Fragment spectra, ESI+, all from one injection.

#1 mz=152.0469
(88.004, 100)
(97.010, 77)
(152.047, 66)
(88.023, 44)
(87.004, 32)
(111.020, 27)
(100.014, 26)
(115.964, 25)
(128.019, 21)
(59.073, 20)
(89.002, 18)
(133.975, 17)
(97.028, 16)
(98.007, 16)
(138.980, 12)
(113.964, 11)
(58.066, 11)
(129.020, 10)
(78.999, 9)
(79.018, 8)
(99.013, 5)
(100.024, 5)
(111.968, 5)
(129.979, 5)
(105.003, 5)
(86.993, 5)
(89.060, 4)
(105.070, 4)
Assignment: Fragments with one fitting formula: 79.018 C5H3O+, 58.066 C3H8N+. RT 6.3 min.

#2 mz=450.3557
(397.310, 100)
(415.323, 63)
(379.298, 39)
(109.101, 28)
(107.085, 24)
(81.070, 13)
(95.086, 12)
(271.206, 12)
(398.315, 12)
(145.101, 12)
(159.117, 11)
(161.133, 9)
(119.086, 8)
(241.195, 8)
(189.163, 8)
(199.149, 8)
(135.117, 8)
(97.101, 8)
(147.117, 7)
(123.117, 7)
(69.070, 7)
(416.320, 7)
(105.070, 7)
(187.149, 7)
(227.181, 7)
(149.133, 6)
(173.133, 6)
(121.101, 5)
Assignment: C27H48NO4+; most likely C27H44O4 as [M+NH4]+. No structure assigned. RT 6.3 min.
Assigned peaks: 69.070 C5H9+; 81.070 C6H9+; 95.086 C7H11+; 97.101 C7H13+; 105.070 C8H9+; 107.085 C8H11+; 109.101 C8H13+; 119.086 C9H11+; 121.101 C9H13+; 123.117 C9H15+; 135.117 C10H15+; 145.101 C11H13+; 147.117 C11H15+; 149.133 C11H17+; 159.117 C12H15+; 161.133 C12H17+; 173.133 C13H17+; 187.149 C14H19+; 189.163 C14H21+; 199.149 C15H19+; 227.181 C17H23+; 241.195 C18H25+; 379.298 C27H39O+ (loss of H9NO3); 397.310 C27H41O2+ (loss of 2 H2O + NH3); 415.323 C27H43O3+ (loss of H2O + NH3)
Ranked candidates for C27H44O4 [M+NH4]+: 0.17 3beta,7alpha-Dihydroxy-5-cholestenoate, CC(CCCC(C)C1CCC2C3C(O)C=C4CC(O)CCC4(C)C3CCC12C)C(=O)O; 0.03 CC(CCCC(C)C1CCC2C3=CCC4CC(O)CCC4(C)C3CC(O)C21C)C(=O)O (in silico); 0.80 other

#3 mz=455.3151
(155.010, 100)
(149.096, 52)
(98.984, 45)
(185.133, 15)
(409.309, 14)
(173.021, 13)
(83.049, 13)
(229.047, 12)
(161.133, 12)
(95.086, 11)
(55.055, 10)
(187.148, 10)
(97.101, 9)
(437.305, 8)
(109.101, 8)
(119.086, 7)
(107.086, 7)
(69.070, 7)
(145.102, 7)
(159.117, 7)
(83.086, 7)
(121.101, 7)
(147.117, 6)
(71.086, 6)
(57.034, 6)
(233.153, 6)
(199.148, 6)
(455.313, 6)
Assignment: Tentative composition C29H43O4+. Much of the strong signal is not assigned to this ion. RT 6.4 min.

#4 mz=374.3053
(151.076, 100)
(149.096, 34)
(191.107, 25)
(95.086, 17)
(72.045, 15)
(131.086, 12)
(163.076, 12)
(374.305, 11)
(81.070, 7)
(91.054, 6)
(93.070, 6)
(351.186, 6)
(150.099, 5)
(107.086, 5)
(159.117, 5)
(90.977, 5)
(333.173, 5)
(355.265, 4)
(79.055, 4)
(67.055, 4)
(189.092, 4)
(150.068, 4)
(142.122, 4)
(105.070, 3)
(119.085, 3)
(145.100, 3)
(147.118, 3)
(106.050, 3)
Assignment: Tentative composition C24H40NO2+. RT 6.6 min.
Assigned peaks: 72.045 C3H6NO+; 79.055 C6H7+; 81.070 C6H9+; 91.054 C7H7+; 93.070 C7H9+; 95.086 C7H11+; 107.086 C8H11+; 131.086 C10H11+; 149.096 C10H13O+; 151.076 C9H11O2+; 159.117 C12H15+; 163.076 C10H11O2+; 191.107 C12H15O2+ (loss of C12H25N); 374.305 precursor

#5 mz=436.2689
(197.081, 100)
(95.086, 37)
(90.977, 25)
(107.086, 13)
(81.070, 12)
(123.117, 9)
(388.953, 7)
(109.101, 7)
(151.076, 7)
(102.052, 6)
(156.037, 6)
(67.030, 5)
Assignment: Tentative composition C24H38NO6+. RT 6.7 min.
Assigned peaks: 81.070 C6H9+; 95.086 C7H11+; 107.086 C8H11+; 109.101 C8H13+; 123.117 C9H15+; 151.076 C9H11O2+; 197.081 C10H13O4+

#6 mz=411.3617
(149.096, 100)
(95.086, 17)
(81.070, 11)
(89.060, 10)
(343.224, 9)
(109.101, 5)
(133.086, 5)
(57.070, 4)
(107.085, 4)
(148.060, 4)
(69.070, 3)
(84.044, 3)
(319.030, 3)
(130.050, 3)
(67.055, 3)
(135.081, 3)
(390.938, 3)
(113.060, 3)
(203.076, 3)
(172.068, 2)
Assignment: C29H47O+; most likely C29H46O as [M+H]+. No structure assigned. Class: Prenol lipids. RT 6.7 min.
Assigned peaks: 57.070 C4H9+; 81.070 C6H9+; 95.086 C7H11+; 109.101 C8H13+; 149.096 C10H13O+
Ranked candidates for C29H46O [M+H]+: 0.13 CC(C)=CCCC(C)CCCC(C)=CCCC1(C)CCc2cc(C)c(C)c(C)c2O1; 0.07 CC(C)=CCCC(C)=CCCC(C)CCCC1(C)CCc2c(C)cc(C)c(C)c2O1 (in silico); 0.80 other

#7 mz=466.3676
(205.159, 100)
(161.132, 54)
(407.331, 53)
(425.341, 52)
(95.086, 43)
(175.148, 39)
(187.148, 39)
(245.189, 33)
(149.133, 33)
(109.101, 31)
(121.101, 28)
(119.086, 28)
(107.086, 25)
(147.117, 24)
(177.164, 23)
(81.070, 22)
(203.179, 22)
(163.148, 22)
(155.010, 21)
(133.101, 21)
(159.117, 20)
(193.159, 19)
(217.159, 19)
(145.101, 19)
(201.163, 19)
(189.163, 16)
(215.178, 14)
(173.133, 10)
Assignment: Tentative composition C31H48NO2+. This ion alone may not settle the call. RT 6.7 min.
Assigned peaks: 81.070 C6H9+; 95.086 C7H11+; 107.086 C8H11+; 109.101 C8H13+; 119.086 C9H11+; 121.101 C9H13+; 133.101 C10H13+; 145.101 C11H13+; 147.117 C11H15+; 149.133 C11H17+; 159.117 C12H15+; 161.132 C12H17+; 163.148 C12H19+; 173.133 C13H17+; 175.148 C13H19+; 177.164 C13H21+; 187.148 C14H19+; 189.163 C14H21+; 193.159 C13H21O+; 201.163 C15H21+; 203.179 C15H23+; 205.159 C14H21O+; 217.159 C15H21O+; 407.331 C29H43O+ (loss of C2H5NO); 425.341 C29H45O2+ (loss of C2H3N)

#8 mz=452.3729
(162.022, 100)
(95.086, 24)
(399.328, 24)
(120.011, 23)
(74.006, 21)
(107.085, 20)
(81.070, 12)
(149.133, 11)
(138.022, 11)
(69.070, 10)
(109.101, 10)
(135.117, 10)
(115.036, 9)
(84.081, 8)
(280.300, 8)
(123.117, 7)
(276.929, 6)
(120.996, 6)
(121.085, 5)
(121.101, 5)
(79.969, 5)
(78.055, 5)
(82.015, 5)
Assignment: Tentative composition C27H50NO4+. This ion alone may not settle the call. Much of the strong signal is not assigned to this ion. RT 6.7 min.

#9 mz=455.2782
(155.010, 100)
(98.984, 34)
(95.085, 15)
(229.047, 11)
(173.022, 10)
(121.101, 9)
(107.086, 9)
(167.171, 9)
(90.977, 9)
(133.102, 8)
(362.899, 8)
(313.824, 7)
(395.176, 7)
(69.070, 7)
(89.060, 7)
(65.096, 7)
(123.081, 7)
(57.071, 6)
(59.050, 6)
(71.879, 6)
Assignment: A weak lead: LPG O-15:1, C21H43O8P, [M+H]+. RT 6.8 min.
Assigned peaks: 57.071 C4H9+; 59.050 C3H7O+; 69.070 C5H9+; 89.060 C4H9O2+; 95.085 C7H11+; 98.984 H4O4P+; 107.086 C8H11+; 121.101 C9H13+; 123.081 C8H11O+; 133.102 C10H13+; 155.010 C3H8O5P+; 173.022 C3H10O6P+; 229.047 C6H14O7P+

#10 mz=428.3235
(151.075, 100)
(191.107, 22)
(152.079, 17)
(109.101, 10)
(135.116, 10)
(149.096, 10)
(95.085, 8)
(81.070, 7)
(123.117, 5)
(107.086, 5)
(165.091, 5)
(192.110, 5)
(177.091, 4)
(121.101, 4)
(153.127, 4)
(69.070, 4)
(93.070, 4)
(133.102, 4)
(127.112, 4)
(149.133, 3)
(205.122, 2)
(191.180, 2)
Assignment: The ion is C28H43O3+. What was isolated is the M+1 isotope of that ion. RT 6.9 min.

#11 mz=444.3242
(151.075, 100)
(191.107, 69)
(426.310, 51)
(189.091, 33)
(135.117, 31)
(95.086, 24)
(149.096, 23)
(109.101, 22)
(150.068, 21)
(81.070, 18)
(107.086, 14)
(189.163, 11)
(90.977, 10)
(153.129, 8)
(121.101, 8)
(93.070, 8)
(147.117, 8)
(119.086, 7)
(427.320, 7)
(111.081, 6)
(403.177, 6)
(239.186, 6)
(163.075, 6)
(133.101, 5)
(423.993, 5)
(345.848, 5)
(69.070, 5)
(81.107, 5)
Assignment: Tentative formulas, best first: C26H42N3O3+ 0.10. Fragments with one fitting formula: 149.096 C10H13O+, 147.117 C11H15+, 135.117 C10H15+, 133.101 C10H13+, 121.101 C9H13+, 119.086 C9H11+, 111.081 C7H11O+, 109.101 C8H13+, 107.086 C8H11+, 95.086 C7H11+, 93.070 C7H9+, 81.070 C6H9+. RT 6.9 min.

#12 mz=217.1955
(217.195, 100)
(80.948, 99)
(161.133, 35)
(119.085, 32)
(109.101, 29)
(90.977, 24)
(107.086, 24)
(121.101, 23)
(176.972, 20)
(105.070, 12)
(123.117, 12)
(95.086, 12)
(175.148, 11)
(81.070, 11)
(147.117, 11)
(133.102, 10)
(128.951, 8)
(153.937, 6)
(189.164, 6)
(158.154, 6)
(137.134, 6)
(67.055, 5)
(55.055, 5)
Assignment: The ion is C16H25+. RT 7.0 min.
Assigned peaks: 55.055 C4H7+ (loss of C12H18); 67.055 C5H7+ (loss of C11H18); 81.070 C6H9+ (loss of C10H16); 95.086 C7H11+ (loss of C9H14); 105.070 C8H9+ (loss of C8H16); 107.086 C8H11+ (loss of C8H14); 109.101 C8H13+ (loss of C8H12); 119.085 C9H11+ (loss of C7H14); 121.101 C9H13+ (loss of C7H12); 123.117 C9H15+ (loss of C7H10); 133.102 C10H13+ (loss of C6H12); 147.117 C11H15+ (loss of C5H10); 161.133 C12H17+ (loss of C4H8); 175.148 C13H19+ (loss of C3H6); 189.164 C14H21+ (loss of C2H4); 217.195 precursor

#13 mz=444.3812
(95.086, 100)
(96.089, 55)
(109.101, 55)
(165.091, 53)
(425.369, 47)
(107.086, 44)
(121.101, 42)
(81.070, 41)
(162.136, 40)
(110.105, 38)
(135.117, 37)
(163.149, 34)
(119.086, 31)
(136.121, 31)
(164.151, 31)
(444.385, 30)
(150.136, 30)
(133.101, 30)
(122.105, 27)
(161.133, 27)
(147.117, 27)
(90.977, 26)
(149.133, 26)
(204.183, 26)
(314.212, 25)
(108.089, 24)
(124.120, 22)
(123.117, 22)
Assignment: Fragments with one fitting formula: 163.149 C12H19+, 161.133 C12H17+, 149.133 C11H17+, 147.117 C11H15+, 135.117 C10H15+, 133.101 C10H13+, 123.117 C9H15+, 121.101 C9H13+, 119.086 C9H11+, 109.101 C8H13+, 107.086 C8H11+, 95.086 C7H11+, 81.070 C6H9+. RT 7.1 min.

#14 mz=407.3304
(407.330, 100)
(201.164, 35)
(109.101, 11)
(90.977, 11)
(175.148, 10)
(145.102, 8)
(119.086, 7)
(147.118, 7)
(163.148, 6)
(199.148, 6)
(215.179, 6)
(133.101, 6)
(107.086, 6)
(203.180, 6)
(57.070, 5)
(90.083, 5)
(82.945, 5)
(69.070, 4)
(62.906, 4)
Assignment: Tentative composition C29H43O+. RT 7.3 min.
Assigned peaks: 57.070 C4H9+; 69.070 C5H9+; 107.086 C8H11+; 109.101 C8H13+; 119.086 C9H11+; 133.101 C10H13+; 145.102 C11H13+; 147.118 C11H15+; 163.148 C12H19+; 175.148 C13H19+; 199.148 C15H19+; 201.164 C15H21+; 203.180 C15H23+; 215.179 C16H23+ (loss of C13H20O); 407.330 precursor

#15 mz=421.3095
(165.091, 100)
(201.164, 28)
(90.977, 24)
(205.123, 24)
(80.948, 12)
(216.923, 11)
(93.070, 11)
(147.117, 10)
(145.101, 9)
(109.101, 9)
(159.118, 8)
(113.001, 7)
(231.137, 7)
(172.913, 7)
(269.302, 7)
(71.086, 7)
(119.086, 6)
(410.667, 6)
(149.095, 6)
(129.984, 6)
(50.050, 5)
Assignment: Tentative composition C29H41O2+. RT 7.4 min.
Assigned peaks: 71.086 C5H11+; 93.070 C7H9+; 109.101 C8H13+; 119.086 C9H11+; 145.101 C11H13+; 147.117 C11H15+; 159.118 C12H15+; 165.091 C10H13O2+; 201.164 C15H21+; 205.123 C13H17O2+
Ranked candidates for C29H40O2 [M+H]+: 0.14 CC(C)=CCCC(C)=CC=CC(C)=CC=CC1(C)CCc2c(C)c(O)c(C)c(C)c2O1; 0.86 other

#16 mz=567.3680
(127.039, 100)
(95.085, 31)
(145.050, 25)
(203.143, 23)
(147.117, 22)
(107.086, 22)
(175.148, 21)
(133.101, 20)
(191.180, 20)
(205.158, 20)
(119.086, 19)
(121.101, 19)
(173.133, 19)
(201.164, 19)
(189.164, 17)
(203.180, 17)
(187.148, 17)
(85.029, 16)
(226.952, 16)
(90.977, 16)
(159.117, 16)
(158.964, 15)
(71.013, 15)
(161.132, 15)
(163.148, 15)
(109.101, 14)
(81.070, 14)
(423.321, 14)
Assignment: Tentative formulas, best first: C35H51O6+ 0.80. If C35H51O6+: peaks explained: 205.158 C14H21O+, 203.180 C15H23+, 203.143 C14H19O+, 201.164 C15H21+, 191.180 C14H23+, 189.164 C14H21+, 187.148 C14H19+, 175.148 C13H19+, 173.133 C13H17+, 163.148 C12H19+, 161.132 C12H17+, 159.117 C12H15+, 147.117 C11H15+, 145.050 C6H9O4+, 133.101 C10H13+, 127.039 C6H7O3+, 121.101 C9H13+, 119.086 C9H11+, 109.101 C8H13+, 107.086 C8H11+, 95.085 C7H11+, 85.029 C4H5O2+, 81.070 C6H9+, 71.013 C3H3O2+. RT 7.5 min.

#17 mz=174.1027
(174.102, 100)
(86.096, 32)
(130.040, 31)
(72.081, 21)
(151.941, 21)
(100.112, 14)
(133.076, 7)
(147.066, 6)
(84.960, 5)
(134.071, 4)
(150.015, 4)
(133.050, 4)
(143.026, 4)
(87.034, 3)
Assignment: The ion is C10H12N3+. This scan alone may not settle the call. RT 7.5 min.

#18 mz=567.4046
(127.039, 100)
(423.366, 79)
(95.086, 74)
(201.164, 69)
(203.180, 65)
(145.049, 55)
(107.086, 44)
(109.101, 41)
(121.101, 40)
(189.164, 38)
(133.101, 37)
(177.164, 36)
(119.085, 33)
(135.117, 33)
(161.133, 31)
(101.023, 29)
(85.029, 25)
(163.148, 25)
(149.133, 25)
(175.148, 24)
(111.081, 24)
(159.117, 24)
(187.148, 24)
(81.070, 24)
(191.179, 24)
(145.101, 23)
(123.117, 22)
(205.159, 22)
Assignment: Tentative composition C36H55O5+. RT 7.5 min.
Assigned peaks: 81.070 C6H9+; 85.029 C4H5O2+; 95.086 C7H11+; 101.023 C4H5O3+; 107.086 C8H11+; 109.101 C8H13+; 111.081 C7H11O+; 119.085 C9H11+; 121.101 C9H13+; 123.117 C9H15+; 127.039 C6H7O3+; 133.101 C10H13+; 135.117 C10H15+; 145.049 C6H9O4+; 145.101 C11H13+; 149.133 C11H17+; 159.117 C12H15+; 161.133 C12H17+; 163.148 C12H19+; 175.148 C13H19+; 177.164 C13H21+; 187.148 C14H19+; 189.164 C14H21+; 191.179 C14H23+; 201.164 C15H21+; 203.180 C15H23+; 205.159 C14H21O+
